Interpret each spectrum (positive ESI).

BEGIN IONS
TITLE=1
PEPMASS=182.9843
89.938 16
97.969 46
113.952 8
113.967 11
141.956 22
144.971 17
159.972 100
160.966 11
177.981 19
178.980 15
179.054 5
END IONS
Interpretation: Reads as inorganic or metal-containing ion. Confidence 0.80. tR 115 s.

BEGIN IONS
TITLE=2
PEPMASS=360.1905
110.072 2
116.070 11 C5H10NO2+
120.078 3
195.115 2
203.120 3
217.133 19 C13H17N2O+
241.105 3
245.129 64 C14H17N2O2+
246.119 9
262.822 2
263.140 23
264.145 3
340.864 3
360.189 100 precursor
END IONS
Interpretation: [M+H]+ of C19H25N3O4; a weak lead is Pro-Phe-Pro, O=C(NC(Cc1ccccc1)C(=O)N1CCCC1C(=O)O)C1CCCN1 or something close to it. Likely class: Polypeptides. Confidence 0.69. tR 141 s.
Possible structures for C19H25N3O4 [M+H]+ (probability): Pro-Phe-Pro, O=C(NC(Cc1ccccc1)C(=O)N1CCCC1C(=O)O)C1CCCN1, p=0.69; Phe-Pro-Pro, NC(Cc1ccccc1)C(=O)N1CCCC1C(=O)N1CCCC1C(=O)O, p=0.08; not listed, p=0.23

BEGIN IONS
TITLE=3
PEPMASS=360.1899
116.062 4
126.061 3
217.136 13
219.107 3
243.139 5 C16H19O2+
245.128 76 C14H17N2O2+
246.136 8
263.139 18 C14H19N2O3+ (C5H7NO lost)
264.106 4
278.173 2
311.996 4
336.962 3
337.193 2
339.045 3
360.191 100 precursor
END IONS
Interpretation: [M+H]+ of C19H25N3O4; a weak lead is Pro-Phe-Pro, O=C(NC(Cc1ccccc1)C(=O)N1CCCC1C(=O)O)C1CCCN1 or something close to it. Likely class: Polypeptides. Confidence 0.67. tR 140 s.
Possible structures for C19H25N3O4 [M+H]+ (probability): Pro-Phe-Pro, O=C(NC(Cc1ccccc1)C(=O)N1CCCC1C(=O)O)C1CCCN1, p=0.67; Phe-Pro-Pro, NC(Cc1ccccc1)C(=O)N1CCCC1C(=O)N1CCCC1C(=O)O, p=0.08; not listed, p=0.25

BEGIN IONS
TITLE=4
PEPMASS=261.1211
98.063 3
107.048 10 C7H7O+
136.069 8
138.076 1
147.043 10 C9H7O2+
154.073 8
155.084 10 C12H11+
156.089 4
188.107 3 C12H14NO+ (C2H3NO2 lost)
197.132 3
219.113 5 C12H15N2O2+ (C2H2O lost)
233.125 11
234.133 3
261.122 100 precursor
END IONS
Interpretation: The ion is C14H17N2O3+. Likely class: Carboxylic acids and derivatives. A better scan would help confirm this. Confidence 0.97. tR 115 s.

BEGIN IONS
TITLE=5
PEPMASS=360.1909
116.071 12 C5H10NO2+
181.098 4 C9H13N2O2+
195.109 5
217.133 22 C13H17N2O+
218.132 7
245.128 35 C14H17N2O2+
246.133 12
248.051 2
249.099 5
263.137 24 C14H19N2O3+ (C5H7NO lost)
264.142 6
270.885 4
320.950 4
360.190 100 precursor
END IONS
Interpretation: [M+H]+ of C19H25N3O4; a weak lead is Pro-Phe-Pro, O=C(NC(Cc1ccccc1)C(=O)N1CCCC1C(=O)O)C1CCCN1 or something close to it. Likely class: Polypeptides. Confidence 0.69. tR 132 s.
Possible structures for C19H25N3O4 [M+H]+ (probability): Pro-Phe-Pro, O=C(NC(Cc1ccccc1)C(=O)N1CCCC1C(=O)O)C1CCCN1, p=0.69; Phe-Pro-Pro, NC(Cc1ccccc1)C(=O)N1CCCC1C(=O)N1CCCC1C(=O)O, p=0.08; not listed, p=0.23

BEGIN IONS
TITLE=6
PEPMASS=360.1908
93.065 6 C2H9N2O2+
116.060 5
126.056 7 C6H8NO2+
166.087 10 C9H12NO2+
195.118 4 C15H15+
215.134 4
217.128 30
229.114 4
245.125 49 C14H17N2O2+
246.130 9
263.139 19 C14H19N2O3+ (C5H7NO lost)
295.145 7 C18H19N2O2+ (CH7NO2 lost)
308.182 3
309.034 5
314.906 4
319.033 9
358.150 4
360.190 100 precursor
END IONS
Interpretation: [M+H]+ of C19H25N3O4; a weak lead is Pro-Phe-Pro, O=C(NC(Cc1ccccc1)C(=O)N1CCCC1C(=O)O)C1CCCN1 or something close to it. Likely class: Polypeptides. A better scan would help confirm this. Confidence 0.65. tR 134 s.
Possible structures for C19H25N3O4 [M+H]+ (probability): Pro-Phe-Pro, O=C(NC(Cc1ccccc1)C(=O)N1CCCC1C(=O)O)C1CCCN1, p=0.65; Phe-Pro-Pro, NC(Cc1ccccc1)C(=O)N1CCCC1C(=O)N1CCCC1C(=O)O, p=0.07; not listed, p=0.28

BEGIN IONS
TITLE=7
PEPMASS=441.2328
116.074 22
159.965 18
169.133 15 C9H17N2O+
209.097 23 C15H13O+
227.102 29 C10H15N2O4+
245.101 15 C11H17O6+
313.212 21 C16H29N2O4+
326.173 60
340.239 20
344.185 17
352.202 18
361.045 17
382.254 11
441.234 100 precursor
END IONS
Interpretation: Ion C20H33N4O7+, likely [M+H]+ of C20H32N4O7; structure open. A better scan would help confirm this. Confidence 0.87. tR 113 s.

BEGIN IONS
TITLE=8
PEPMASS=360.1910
116.072 22 C5H10NO2+
120.077 5 C3H10N3O2+
126.058 6
182.105 8
195.108 7
217.134 43 C13H17N2O+
224.917 6
245.126 55 C14H17N2O2+
246.131 9
263.072 5
263.139 32 C14H19N2O3+ (C5H7NO lost)
264.136 5
293.071 5
294.173 5
319.032 6
319.210 8
333.161 5
360.191 100 precursor
END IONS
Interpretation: [M+H]+ of C19H25N3O4; a weak lead is Pro-Phe-Pro, O=C(NC(Cc1ccccc1)C(=O)N1CCCC1C(=O)O)C1CCCN1 or something close to it. Likely class: Polypeptides. Confidence 0.68. tR 139 s.
Possible structures for C19H25N3O4 [M+H]+ (probability): Pro-Phe-Pro, O=C(NC(Cc1ccccc1)C(=O)N1CCCC1C(=O)O)C1CCCN1, p=0.68; Phe-Pro-Pro, NC(Cc1ccccc1)C(=O)N1CCCC1C(=O)N1CCCC1C(=O)O, p=0.08; not listed, p=0.24

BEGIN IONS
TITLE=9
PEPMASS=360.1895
75.055 6 C2H7N2O+
116.068 8 C5H10NO2+
120.076 4 C3H10N3O2+
121.081 7
148.045 6
196.115 6
217.131 44 C13H17N2O+
218.094 4
218.129 7 C12H16N3O+
228.164 3
231.102 5 C14H15O3+
240.911 4
245.130 74 C14H17N2O2+
246.128 5 C18H16N+
263.137 18 C14H19N2O3+ (C5H7NO lost)
264.131 7 C13H18N3O3+ (C6H8O lost)
276.945 4
360.190 100 precursor
END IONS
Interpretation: [M+H]+ of C19H25N3O4; a weak lead is Pro-Phe-Pro, O=C(NC(Cc1ccccc1)C(=O)N1CCCC1C(=O)O)C1CCCN1 or something close to it. Likely class: Polypeptides. Confidence 0.68. tR 138 s.
Possible structures for C19H25N3O4 [M+H]+ (probability): Pro-Phe-Pro, O=C(NC(Cc1ccccc1)C(=O)N1CCCC1C(=O)O)C1CCCN1, p=0.68; Phe-Pro-Pro, NC(Cc1ccccc1)C(=O)N1CCCC1C(=O)N1CCCC1C(=O)O, p=0.08; not listed, p=0.24

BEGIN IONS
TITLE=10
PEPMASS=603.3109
164.064 6
182.079 8
197.127 17 C10H17N2O2+
217.110 7
244.091 13 C9H14N3O5+
244.126 77
246.783 6
261.119 7 C9H17N4O5+
294.931 8
358.174 3
360.206 6
377.187 5
407.173 6
498.886 5
585.001 5
589.236 5
600.359 6
603.312 100 precursor
END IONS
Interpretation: [M+H]+ of C29H42N6O8; a weak lead is CC(C)C(N)C(=O)N1CCCC1C(=O)NC(Cc1ccc(O)cc1)C(=O)N1CCCC1C(=O)NC(CCC(N)=O)C(=O)O or something close to it. Likely class: Polypeptides. A better scan would help confirm this. Confidence 0.61. tR 136 s.
Possible structures for C29H42N6O8 [M+H]+ (probability): CC(C)C(N)C(=O)N1CCCC1C(=O)NC(Cc1ccc(O)cc1)C(=O)N1CCCC1C(=O)NC(CCC(N)=O)C(=O)O, p=0.61; not listed, p=0.39

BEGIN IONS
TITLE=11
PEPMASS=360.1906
116.070 18 C5H10NO2+
120.078 6
148.073 3
166.092 4
172.065 4
188.074 4
217.105 4
217.133 61 C13H17N2O+
218.137 10
227.058 4
245.127 100 C14H17N2O2+
246.127 13 C18H16N+
263.139 28 C14H19N2O3+ (C5H7NO lost)
264.141 4
272.995 3
294.197 4
340.234 3
360.191 86 precursor
END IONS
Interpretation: [M+H]+ of C19H25N3O4; a weak lead is Pro-Phe-Pro, O=C(NC(Cc1ccccc1)C(=O)N1CCCC1C(=O)O)C1CCCN1 or something close to it. Likely class: Polypeptides. Confidence 0.70. tR 143 s.
Possible structures for C19H25N3O4 [M+H]+ (probability): Pro-Phe-Pro, O=C(NC(Cc1ccccc1)C(=O)N1CCCC1C(=O)O)C1CCCN1, p=0.70; Phe-Pro-Pro, NC(Cc1ccccc1)C(=O)N1CCCC1C(=O)N1CCCC1C(=O)O, p=0.08; not listed, p=0.22

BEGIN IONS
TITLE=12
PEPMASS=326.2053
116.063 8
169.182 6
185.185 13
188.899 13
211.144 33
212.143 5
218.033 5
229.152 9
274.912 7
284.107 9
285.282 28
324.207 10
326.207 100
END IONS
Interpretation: Tentative composition C16H28N3O4+. A better scan would help confirm this. tR 125 s.

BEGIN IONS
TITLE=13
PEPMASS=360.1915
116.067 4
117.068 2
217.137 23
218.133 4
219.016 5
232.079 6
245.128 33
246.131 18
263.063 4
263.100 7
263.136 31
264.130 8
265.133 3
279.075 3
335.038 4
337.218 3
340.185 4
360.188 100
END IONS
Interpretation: Tentative composition C19H26N3O4+. A better scan would help confirm this. tR 133 s.

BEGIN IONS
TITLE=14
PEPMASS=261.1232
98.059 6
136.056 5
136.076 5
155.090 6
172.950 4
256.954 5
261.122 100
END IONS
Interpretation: Tentative composition C14H17N2O3+. A better scan would help confirm this. tR 113 s.

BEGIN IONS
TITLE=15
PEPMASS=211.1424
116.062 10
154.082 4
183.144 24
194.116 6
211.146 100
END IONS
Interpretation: The ion is C11H19N2O2+. A better scan would help confirm this. tR 144 s.

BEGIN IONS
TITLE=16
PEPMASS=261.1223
98.061 3 C5H8NO+
107.048 7 C7H7O+
113.065 2
136.075 14 C8H10NO+
137.072 1 C7H9N2O+
147.042 2 C9H7O2+
154.073 3
155.060 1 C10H7N2+
155.081 6 C7H11N2O2+
188.107 1 C12H14NO+ (C2H3NO2 lost)
189.115 2
219.102 2 C13H15O3+ (CH2N2 lost)
233.131 7
238.945 1
261.124 100 precursor
END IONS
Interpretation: [M+H]+ of C14H16N2O3; probably cyclo(tyrosyl-prolyl), O=C1NC(Cc2ccc(O)cc2)C(=O)N2CCCC12 or a near isomer. Likely class: Carboxylic acids and derivatives. Confidence 0.84. tR 122 s.
Possible structures for C14H16N2O3 [M+H]+ (probability): cyclo(tyrosyl-prolyl), O=C1NC(Cc2ccc(O)cc2)C(=O)N2CCCC12, p=0.84; not listed, p=0.16

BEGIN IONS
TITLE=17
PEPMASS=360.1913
116.068 11 C5H10NO2+
195.112 5 C10H15N2O2+
217.134 19 C13H17N2O+
218.139 3
245.127 53 C14H17N2O2+
245.167 2
246.141 3
263.078 5
263.134 36
318.983 4
335.234 3
353.072 2
354.835 3
355.326 2
360.192 100 precursor
END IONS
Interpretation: [M+H]+ of C19H25N3O4; a weak lead is Pro-Phe-Pro, O=C(NC(Cc1ccccc1)C(=O)N1CCCC1C(=O)O)C1CCCN1 or something close to it. Likely class: Polypeptides. Confidence 0.68. tR 135 s.
Possible structures for C19H25N3O4 [M+H]+ (probability): Pro-Phe-Pro, O=C(NC(Cc1ccccc1)C(=O)N1CCCC1C(=O)O)C1CCCN1, p=0.68; Phe-Pro-Pro, NC(Cc1ccccc1)C(=O)N1CCCC1C(=O)N1CCCC1C(=O)O, p=0.08; not listed, p=0.24

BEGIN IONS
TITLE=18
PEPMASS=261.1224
98.038 2
98.063 2
99.063 2
108.049 1
113.059 1 C6H9O2+
125.147 1
136.076 12 C8H10NO+
155.083 5 C7H11N2O2+
175.125 2
179.044 1 C8H7N2O3+ (C6H10 lost)
188.106 2 C12H14NO+ (C2H3NO2 lost)
222.070 2
233.108 1
233.132 2
234.134 2
244.164 2
245.096 2
261.122 100 precursor
END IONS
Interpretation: Ion C14H17N2O3+, likely [M+H]+ of C14H16N2O3; structure open. Confidence 0.83. tR 119 s.

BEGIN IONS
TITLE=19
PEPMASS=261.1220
98.063 2
98.095 1 C6H12N+
107.050 2 C7H7O+
108.053 2
136.074 12 C8H10NO+
136.099 1
154.075 2
155.083 3
156.081 1 C11H10N+
185.105 1
202.048 1 C11H8NO3+ (C3H9N lost)
217.110 1
219.120 1
230.221 1
233.119 2
234.137 1
261.122 100 precursor
END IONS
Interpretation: [M+H]+ of C14H16N2O3; probably cyclo(tyrosyl-prolyl), O=C1NC(Cc2ccc(O)cc2)C(=O)N2CCCC12 or a near isomer. Likely class: Carboxylic acids and derivatives. Confidence 0.79. tR 121 s.
Possible structures for C14H16N2O3 [M+H]+ (probability): cyclo(tyrosyl-prolyl), O=C1NC(Cc2ccc(O)cc2)C(=O)N2CCCC12, p=0.79; not listed, p=0.21

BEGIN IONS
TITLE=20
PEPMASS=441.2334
169.134 59 C9H17N2O+
170.139 18
197.122 23 C5H17N4O4+
199.135 28
227.101 43 C10H15N2O4+
229.114 18 C5H17N4O6+
271.979 18
299.070 20
311.139 25 C18H19N2O3+
326.170 29 C15H24N3O5+
361.066 14
404.161 10
441.230 100 precursor
END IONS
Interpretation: Ion C20H33N4O7+, likely [M+H]+ of C20H32N4O7; structure open. A better scan would help confirm this. Confidence 0.87. tR 111 s.

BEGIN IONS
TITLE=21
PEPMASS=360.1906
116.069 15 C5H10NO2+
117.071 4
126.052 4
166.088 4
217.134 51 C13H17N2O+
218.139 10
245.126 100 C14H17N2O2+
246.124 7
263.137 35 C14H19N2O3+ (C5H7NO lost)
265.151 4
360.192 87 precursor
END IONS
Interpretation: [M+H]+ of C19H25N3O4; a weak lead is Pro-Phe-Pro, O=C(NC(Cc1ccccc1)C(=O)N1CCCC1C(=O)O)C1CCCN1 or something close to it. Likely class: Polypeptides. Confidence 0.69. tR 144 s.
Possible structures for C19H25N3O4 [M+H]+ (probability): Pro-Phe-Pro, O=C(NC(Cc1ccccc1)C(=O)N1CCCC1C(=O)O)C1CCCN1, p=0.69; Phe-Pro-Pro, NC(Cc1ccccc1)C(=O)N1CCCC1C(=O)N1CCCC1C(=O)O, p=0.08; not listed, p=0.23

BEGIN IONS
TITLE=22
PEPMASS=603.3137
169.127 8
197.125 15 C5H17N4O4+
227.098 6 C5H15N4O6+
233.126 17 C13H17N2O2+
244.094 8
244.128 100 C10H18N3O4+
245.123 6 C9H17N4O4+
261.128 8
315.182 10
321.088 9
331.102 5 C15H15N4O5+
342.171 7 C20H24NO4+
357.238 6
360.179 6
389.180 6
407.189 11
504.243 13 C24H34N5O7+ (C5H9NO lost)
531.254 5 C25H35N6O7+ (C4H8O lost)
END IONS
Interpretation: [M+H]+ of C29H42N6O8; a weak lead is CC(C)C(N)C(=O)N1CCCC1C(=O)NC(Cc1ccc(O)cc1)C(=O)N1CCCC1C(=O)NC(CCC(N)=O)C(=O)O or something close to it. Likely class: Polypeptides. A better scan would help confirm this. Confidence 0.60. tR 134 s.
Possible structures for C29H42N6O8 [M+H]+ (probability): CC(C)C(N)C(=O)N1CCCC1C(=O)NC(Cc1ccc(O)cc1)C(=O)N1CCCC1C(=O)NC(CCC(N)=O)C(=O)O, p=0.60; not listed, p=0.40

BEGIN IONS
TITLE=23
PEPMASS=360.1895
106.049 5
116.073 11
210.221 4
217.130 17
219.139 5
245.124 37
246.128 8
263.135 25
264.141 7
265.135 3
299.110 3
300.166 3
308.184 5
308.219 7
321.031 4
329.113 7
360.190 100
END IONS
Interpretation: Tentative composition C19H26N3O4+. A better scan would help confirm this. tR 137 s.

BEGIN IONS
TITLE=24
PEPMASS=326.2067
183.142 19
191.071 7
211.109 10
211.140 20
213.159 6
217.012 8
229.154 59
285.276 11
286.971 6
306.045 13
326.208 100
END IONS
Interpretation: Tentative composition C16H28N3O4+. A better scan would help confirm this. tR 126 s.

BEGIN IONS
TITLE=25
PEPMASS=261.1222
98.056 3
107.050 5 C7H7O+
109.053 2
119.050 4 C8H7O+
136.051 2
136.076 12 C8H10NO+
138.853 1
154.075 1
155.081 2 C7H11N2O2+
197.130 2
201.069 2
219.114 2 C12H15N2O2+ (C2H2O lost)
231.124 1
233.124 2
257.131 2
261.122 100 precursor
END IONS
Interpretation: [M+H]+ of C14H16N2O3; a weak lead is cyclo(tyrosyl-prolyl), O=C1NC(Cc2ccc(O)cc2)C(=O)N2CCCC12 or something close to it. Likely class: Carboxylic acids and derivatives. Confidence 0.57. tR 117 s.
Possible structures for C14H16N2O3 [M+H]+ (probability): cyclo(tyrosyl-prolyl), O=C1NC(Cc2ccc(O)cc2)C(=O)N2CCCC12, p=0.33; not listed, p=0.67

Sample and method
Organism: Staphylococcus aureus
Mass spectrometer: maXis
Preparation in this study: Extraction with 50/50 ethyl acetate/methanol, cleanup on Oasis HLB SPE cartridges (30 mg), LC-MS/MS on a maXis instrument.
Sample: clinical group: atopic dermatitis; material: bacterial isolate extract; extract: ethyl acetate/methanol 50/50, SPE Oasis HLB
Study: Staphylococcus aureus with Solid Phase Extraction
Tags: metabolomics, LC-MS
